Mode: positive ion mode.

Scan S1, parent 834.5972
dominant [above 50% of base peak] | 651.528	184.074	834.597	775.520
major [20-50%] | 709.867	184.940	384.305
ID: Tentative composition C46H86NNaO8P+. This ion alone may not settle the call.
Peaks: 834.597 precursor; 775.520 C43H77NaO8P+ (loss of C3H9N)

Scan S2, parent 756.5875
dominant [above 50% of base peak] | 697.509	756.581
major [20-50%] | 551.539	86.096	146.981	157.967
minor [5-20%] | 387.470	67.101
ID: Ion C41H84NNaO7P+, likely [M+Na]+ of C41H84NO7P; structure open. Class: Glycerophospholipids.
Peaks: 756.581 precursor; 697.509 C38H75NaO7P+ (loss of C3H9N); 551.539 C36H71O3+; 146.981 C2H5NaO4P+; 86.096 C5H12N+

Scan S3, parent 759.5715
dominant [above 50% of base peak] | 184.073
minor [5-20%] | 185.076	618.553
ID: The ion is C42H81NO8P+. Class: Glycerophospholipids. What was isolated is the M+1 isotope of that ion.

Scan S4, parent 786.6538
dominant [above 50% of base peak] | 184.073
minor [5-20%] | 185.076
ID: Likely the lipid SM 40:2;O2 (C45H89N2O6P, [M+H]+). What was isolated is the M+1 isotope of that ion.

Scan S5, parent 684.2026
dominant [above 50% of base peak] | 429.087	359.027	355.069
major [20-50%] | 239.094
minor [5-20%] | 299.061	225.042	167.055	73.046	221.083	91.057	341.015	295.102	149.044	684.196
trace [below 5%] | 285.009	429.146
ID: Reads as siloxane background ion.

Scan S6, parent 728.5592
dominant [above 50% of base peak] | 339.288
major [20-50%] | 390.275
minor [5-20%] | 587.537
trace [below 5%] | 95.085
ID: A weak lead: PE O-36:3, C41H78NO7P, [M+H]+.
Peaks: 587.537 C39H71O3+ (loss of C2H8NO4P); 390.275 C20H41NO4P+; 339.288 C21H39O3+; 95.085 C7H11+

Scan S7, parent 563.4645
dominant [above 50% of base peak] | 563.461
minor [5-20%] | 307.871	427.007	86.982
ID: The ion is C33H64NaO5+. This ion alone may not settle the call.

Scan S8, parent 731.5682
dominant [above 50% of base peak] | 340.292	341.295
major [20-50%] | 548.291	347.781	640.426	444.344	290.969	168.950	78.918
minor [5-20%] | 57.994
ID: The ion is C40H80N2O7P+. This ion alone may not settle the call.

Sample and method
Organism: Homo sapiens
MS platform: Thermo Q Exactive Orbitrap
Study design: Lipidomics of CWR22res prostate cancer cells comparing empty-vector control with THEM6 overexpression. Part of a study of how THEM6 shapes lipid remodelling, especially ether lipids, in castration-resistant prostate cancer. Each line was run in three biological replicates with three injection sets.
Sample metadata: material: prostate cancer cells; strain: CWR22res; extract: butanol-methanol 1:1; genotype: empty vector control; chromatography: Reversed phase; Acquity CSH C18 (100 x 2.1mm, 1.7um)
Project: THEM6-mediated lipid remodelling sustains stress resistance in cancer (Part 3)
